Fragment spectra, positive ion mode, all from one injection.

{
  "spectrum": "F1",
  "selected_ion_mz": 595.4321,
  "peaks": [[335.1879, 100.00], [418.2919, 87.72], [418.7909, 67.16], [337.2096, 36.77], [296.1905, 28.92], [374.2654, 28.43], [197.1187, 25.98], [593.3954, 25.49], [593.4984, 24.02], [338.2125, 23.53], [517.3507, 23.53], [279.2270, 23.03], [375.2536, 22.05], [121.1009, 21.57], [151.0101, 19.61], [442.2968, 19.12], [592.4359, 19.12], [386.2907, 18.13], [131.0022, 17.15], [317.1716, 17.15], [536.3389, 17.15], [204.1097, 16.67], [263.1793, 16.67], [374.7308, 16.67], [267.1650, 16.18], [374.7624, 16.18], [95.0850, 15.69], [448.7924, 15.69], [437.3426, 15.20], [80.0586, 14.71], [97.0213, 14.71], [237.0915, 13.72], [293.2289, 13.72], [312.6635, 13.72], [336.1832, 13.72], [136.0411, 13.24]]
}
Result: By mass alone: 121.1009 C9H13+, 95.0850 C7H11+. Formula: undetermined. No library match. RT 9.2 min.

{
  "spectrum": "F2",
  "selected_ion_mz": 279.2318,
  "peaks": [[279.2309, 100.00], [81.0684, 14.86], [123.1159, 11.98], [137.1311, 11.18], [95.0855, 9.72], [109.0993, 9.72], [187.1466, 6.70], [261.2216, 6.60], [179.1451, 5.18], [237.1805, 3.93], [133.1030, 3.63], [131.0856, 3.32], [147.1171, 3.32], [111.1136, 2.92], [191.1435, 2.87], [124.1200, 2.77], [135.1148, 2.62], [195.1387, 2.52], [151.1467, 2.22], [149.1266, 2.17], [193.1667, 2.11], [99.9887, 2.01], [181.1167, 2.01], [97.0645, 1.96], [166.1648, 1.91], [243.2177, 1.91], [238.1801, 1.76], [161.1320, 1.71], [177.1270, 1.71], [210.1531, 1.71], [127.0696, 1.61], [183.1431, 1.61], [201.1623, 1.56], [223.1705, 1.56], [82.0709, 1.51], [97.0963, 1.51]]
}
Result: Precursor loses H2O to 261.2216, C4H8 to 223.1705. Fragments: 123.1159 C9H15+, 95.0855 C7H11+. The ion is C18H31O2+. RT 9.2 min.

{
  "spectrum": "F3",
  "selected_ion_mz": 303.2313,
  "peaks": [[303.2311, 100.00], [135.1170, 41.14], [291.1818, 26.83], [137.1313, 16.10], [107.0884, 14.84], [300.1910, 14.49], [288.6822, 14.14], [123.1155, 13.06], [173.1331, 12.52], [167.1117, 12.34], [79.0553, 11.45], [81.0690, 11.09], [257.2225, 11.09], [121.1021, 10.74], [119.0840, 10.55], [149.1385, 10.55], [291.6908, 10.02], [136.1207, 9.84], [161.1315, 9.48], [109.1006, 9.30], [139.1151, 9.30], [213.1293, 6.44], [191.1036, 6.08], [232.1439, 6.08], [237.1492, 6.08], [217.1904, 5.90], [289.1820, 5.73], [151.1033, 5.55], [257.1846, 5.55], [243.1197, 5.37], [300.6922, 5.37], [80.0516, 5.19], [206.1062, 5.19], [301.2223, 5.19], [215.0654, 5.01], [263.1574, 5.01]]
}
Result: The ion is C20H31O2+. RT 9.2 min.

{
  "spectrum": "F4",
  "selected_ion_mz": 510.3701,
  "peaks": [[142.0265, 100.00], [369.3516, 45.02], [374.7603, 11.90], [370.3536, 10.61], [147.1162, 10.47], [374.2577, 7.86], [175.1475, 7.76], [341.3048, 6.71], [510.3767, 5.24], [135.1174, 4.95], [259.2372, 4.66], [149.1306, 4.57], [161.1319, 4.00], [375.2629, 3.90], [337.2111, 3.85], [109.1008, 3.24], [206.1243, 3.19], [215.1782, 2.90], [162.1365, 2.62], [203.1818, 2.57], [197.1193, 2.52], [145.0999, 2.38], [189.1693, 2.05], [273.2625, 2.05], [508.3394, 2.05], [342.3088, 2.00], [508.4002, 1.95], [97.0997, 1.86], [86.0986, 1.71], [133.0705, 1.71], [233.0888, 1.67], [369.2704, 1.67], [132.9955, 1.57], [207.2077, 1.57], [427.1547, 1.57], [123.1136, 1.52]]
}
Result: Precursor loses C2H8NO4P to 369.3516. Main product ions: 369.3516 C27H45+, 175.1475 C13H19+, 147.1162 C11H15+, 142.0265 C2H9NO4P+. Likely CC(C)CCCC(C)C1CCC2C3CC=C4CC(OP(=O)(O)OCCN)CCC4(C)C3CCC12C or a close isomer (C29H52NO4P, [M+H]+). Likely class: Steroids and steroid derivatives. (p = 0.74). RT 9.2 min.
Candidates for C29H52NO4P [M+H]+, with the chance of each: CC(C)CCCC(C)C1CCC2C3CC=C4CC(OP(=O)(O)OCCN)CCC4(C)C3CCC12C 0.34 | none of these 0.66

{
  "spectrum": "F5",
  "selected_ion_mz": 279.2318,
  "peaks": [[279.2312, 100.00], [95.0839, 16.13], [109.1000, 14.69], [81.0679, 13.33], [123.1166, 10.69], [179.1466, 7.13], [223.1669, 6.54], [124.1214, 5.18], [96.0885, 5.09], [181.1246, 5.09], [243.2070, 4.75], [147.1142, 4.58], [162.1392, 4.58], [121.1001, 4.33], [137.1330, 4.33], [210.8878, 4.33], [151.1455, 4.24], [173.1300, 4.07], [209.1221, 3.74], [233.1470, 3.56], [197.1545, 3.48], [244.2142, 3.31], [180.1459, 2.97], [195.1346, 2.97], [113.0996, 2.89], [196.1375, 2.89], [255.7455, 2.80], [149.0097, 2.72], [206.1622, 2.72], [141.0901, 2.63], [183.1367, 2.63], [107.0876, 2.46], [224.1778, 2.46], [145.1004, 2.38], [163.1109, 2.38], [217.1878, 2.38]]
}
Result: Peaks explained: 137.1330 C10H17+, 123.1166 C9H15+. The ion is C18H31O2+. RT 9.2 min.

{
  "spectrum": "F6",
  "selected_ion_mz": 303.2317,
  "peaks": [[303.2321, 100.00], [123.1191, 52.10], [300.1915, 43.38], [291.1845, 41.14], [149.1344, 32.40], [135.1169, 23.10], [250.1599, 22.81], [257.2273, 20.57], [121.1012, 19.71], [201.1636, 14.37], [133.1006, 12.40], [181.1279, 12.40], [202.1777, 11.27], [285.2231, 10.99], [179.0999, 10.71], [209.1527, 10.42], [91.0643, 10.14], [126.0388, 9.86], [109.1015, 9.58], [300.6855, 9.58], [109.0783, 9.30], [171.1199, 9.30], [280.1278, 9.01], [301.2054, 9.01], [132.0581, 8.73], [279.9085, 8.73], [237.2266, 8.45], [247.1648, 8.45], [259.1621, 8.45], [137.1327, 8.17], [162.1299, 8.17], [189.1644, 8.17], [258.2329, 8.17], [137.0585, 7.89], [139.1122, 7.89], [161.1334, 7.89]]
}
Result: Precursor loses CH2O2 to 257.2273. Assigned ions: 201.1636 C15H21+, 135.1169 C10H15+, 133.1006 C10H13+, 121.1012 C9H13+. The ion is C20H31O2+. Some main peaks are unassigned, so the spectrum may be mixed. RT 9.2 min.

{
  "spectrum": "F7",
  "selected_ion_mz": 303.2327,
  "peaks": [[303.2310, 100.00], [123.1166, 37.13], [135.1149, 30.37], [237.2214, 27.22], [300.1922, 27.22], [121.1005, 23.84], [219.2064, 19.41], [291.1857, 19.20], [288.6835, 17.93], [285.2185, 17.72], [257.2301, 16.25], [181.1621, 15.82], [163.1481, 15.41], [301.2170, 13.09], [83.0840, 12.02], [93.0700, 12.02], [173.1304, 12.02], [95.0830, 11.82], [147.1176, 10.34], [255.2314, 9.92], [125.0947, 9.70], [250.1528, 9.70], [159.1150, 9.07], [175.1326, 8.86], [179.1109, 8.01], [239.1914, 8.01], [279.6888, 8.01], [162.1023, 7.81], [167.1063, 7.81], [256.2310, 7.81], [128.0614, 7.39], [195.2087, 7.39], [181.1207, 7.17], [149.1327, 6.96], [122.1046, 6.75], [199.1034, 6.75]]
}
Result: The ion is C20H31O2+. This scan alone may not settle the call. RT 9.2 min.

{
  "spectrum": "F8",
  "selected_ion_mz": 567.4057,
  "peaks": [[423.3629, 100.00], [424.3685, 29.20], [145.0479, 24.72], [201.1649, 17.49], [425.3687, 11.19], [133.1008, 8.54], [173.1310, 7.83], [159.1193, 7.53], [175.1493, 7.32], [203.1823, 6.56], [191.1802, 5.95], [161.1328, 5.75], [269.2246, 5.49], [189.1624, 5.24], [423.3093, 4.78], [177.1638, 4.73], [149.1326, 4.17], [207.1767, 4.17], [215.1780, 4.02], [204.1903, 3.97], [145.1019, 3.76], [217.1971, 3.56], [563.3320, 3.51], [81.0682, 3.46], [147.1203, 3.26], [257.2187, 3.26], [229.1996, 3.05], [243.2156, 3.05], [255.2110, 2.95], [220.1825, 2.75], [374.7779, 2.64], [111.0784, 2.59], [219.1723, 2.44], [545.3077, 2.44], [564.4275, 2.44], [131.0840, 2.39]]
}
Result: Tentative composition C36H55O5+. This scan alone may not settle the call. (p = 0.53). RT 9.2 min.

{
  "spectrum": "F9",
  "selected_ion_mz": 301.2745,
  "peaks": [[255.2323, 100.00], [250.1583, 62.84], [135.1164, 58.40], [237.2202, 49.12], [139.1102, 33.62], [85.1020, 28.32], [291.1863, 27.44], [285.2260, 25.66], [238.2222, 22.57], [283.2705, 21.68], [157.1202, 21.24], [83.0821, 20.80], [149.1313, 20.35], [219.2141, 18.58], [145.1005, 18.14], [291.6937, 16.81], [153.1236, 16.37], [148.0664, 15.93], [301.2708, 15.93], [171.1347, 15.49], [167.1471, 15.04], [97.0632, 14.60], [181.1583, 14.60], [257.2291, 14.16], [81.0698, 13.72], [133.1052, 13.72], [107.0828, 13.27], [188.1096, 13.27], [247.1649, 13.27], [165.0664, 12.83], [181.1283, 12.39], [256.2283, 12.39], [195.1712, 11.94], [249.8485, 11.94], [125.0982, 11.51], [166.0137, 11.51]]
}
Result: Precursor loses C2H6O to 255.2323. The ion is C18H37O3+. This scan alone may not settle the call. Some main peaks are unassigned, so the spectrum may be mixed. RT 9.3 min.

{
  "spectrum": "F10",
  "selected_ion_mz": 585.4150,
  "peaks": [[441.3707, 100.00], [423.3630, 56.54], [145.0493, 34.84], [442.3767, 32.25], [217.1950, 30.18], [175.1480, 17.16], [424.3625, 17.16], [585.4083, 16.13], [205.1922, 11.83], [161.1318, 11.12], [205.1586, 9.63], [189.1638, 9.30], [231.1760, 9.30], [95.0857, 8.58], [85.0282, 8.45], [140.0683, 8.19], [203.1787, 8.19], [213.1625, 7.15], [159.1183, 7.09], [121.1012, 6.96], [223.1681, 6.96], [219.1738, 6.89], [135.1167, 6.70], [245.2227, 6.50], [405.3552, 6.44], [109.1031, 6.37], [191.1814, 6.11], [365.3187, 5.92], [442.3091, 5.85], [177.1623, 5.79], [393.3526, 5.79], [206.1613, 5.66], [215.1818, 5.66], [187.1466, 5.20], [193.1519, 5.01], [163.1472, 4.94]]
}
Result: Precursor loses C6H10O5 to 423.3630. Tentative composition C36H57O6+. RT 9.3 min.

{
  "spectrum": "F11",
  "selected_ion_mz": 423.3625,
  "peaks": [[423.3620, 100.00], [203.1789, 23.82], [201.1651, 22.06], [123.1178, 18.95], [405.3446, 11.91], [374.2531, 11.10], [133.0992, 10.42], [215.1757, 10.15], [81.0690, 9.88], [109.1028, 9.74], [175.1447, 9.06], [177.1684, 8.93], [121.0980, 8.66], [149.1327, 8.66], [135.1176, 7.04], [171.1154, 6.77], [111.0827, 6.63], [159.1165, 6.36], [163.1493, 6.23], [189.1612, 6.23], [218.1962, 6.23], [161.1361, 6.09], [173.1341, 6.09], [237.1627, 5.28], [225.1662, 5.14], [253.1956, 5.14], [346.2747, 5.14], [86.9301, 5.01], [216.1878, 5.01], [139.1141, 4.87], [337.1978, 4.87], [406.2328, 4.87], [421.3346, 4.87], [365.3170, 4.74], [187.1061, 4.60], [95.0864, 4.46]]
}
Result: By mass alone: 159.1165 C12H15+, 149.1327 C11H17+. Formula: undetermined. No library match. RT 9.3 min.

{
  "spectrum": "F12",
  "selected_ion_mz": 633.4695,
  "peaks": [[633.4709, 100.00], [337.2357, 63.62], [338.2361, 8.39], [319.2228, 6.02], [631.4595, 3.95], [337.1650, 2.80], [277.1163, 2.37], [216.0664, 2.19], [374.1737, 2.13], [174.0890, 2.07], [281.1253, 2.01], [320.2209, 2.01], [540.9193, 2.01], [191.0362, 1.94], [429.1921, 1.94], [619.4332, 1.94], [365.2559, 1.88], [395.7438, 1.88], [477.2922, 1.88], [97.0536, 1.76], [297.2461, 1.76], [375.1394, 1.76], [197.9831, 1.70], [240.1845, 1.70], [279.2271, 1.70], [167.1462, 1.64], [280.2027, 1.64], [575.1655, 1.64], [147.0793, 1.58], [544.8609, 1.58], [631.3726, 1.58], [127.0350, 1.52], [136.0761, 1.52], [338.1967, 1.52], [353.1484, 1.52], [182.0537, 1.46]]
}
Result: Tentative composition C36H66NaO7+. (p = 0.60). RT 9.3 min.

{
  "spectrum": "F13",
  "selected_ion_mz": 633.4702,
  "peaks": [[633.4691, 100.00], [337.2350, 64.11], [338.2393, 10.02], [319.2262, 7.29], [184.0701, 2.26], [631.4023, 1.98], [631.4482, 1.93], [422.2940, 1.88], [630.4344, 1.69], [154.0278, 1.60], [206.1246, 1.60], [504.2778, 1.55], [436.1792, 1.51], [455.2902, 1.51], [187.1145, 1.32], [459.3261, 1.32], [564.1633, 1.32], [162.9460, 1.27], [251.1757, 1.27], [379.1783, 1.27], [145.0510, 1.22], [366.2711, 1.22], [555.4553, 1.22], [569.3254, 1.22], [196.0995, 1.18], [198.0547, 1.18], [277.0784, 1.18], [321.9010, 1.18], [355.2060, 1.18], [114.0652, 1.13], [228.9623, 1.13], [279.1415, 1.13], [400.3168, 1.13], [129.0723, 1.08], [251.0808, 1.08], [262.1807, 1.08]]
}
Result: Tentative composition C36H66NaO7+. This scan alone may not settle the call. (p = 0.69). RT 9.3 min.

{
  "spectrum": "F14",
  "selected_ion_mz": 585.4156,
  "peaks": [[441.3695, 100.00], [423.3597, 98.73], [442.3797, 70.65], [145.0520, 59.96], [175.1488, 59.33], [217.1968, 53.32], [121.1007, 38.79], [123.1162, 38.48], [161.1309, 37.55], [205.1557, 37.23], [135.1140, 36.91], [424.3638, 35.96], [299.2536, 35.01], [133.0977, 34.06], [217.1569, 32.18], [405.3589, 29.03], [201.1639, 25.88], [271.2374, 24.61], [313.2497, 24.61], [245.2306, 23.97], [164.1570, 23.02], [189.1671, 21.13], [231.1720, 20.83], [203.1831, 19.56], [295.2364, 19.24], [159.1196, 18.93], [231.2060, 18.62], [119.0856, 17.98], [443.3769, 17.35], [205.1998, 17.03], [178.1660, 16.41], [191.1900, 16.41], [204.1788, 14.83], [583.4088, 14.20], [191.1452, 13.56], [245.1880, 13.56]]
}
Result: The ion is C36H57O6+. This scan alone may not settle the call. RT 9.3 min.

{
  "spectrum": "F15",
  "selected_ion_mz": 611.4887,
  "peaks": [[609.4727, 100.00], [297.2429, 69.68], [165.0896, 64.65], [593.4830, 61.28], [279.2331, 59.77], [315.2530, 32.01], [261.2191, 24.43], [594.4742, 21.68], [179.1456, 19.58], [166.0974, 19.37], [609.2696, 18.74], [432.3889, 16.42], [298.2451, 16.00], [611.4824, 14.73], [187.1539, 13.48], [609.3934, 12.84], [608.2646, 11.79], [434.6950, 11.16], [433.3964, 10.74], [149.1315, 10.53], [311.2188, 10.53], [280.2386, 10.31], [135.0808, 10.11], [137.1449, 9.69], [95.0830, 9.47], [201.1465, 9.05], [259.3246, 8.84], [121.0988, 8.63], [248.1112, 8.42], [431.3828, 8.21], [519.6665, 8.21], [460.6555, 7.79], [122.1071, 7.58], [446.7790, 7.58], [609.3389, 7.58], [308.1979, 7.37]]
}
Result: Tentative composition C36H67O7+. This scan alone may not settle the call. RT 9.3 min.

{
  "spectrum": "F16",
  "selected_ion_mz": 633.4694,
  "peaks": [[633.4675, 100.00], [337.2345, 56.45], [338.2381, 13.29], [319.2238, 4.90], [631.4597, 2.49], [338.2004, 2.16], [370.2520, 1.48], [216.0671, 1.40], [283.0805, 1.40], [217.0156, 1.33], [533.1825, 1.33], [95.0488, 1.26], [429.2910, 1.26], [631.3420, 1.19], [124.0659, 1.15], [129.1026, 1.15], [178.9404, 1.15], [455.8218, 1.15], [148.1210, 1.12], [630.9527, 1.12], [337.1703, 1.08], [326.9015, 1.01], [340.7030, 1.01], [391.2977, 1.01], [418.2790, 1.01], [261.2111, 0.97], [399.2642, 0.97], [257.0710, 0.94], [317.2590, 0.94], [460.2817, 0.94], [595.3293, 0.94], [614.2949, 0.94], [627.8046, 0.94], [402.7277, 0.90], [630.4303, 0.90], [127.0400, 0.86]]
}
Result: Peaks explained: 337.2345 C18H34NaO4+, 319.2238 C18H32NaO3+. Tentative composition C36H66NaO7+. (p = 0.71). RT 9.4 min.
Candidates for C36H66O7 [M+Na]+, with the chance of each: CCCCCC=CCC(O)C(O)CCCCCCCC(=O)OC(CCCCCCCC(=O)O)C(O)CC=CCCCCC (in silico) 0.06 | CCCCCC=CCC(O)C(O)CCCCCCCC(=O)OC(CC=CCCCCC)C(O)CCCCCCCC(=O)O (in silico) 0.03 | CCCCCCC(O)CC=CCCCCCCC(O)C(=O)OC(CCCCCCC=CCC(O)CCCCCC)C(=O)O (in silico) 0.03 | none of these 0.88

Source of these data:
Organism: Mus musculus
Acquired on: maXis
Preparation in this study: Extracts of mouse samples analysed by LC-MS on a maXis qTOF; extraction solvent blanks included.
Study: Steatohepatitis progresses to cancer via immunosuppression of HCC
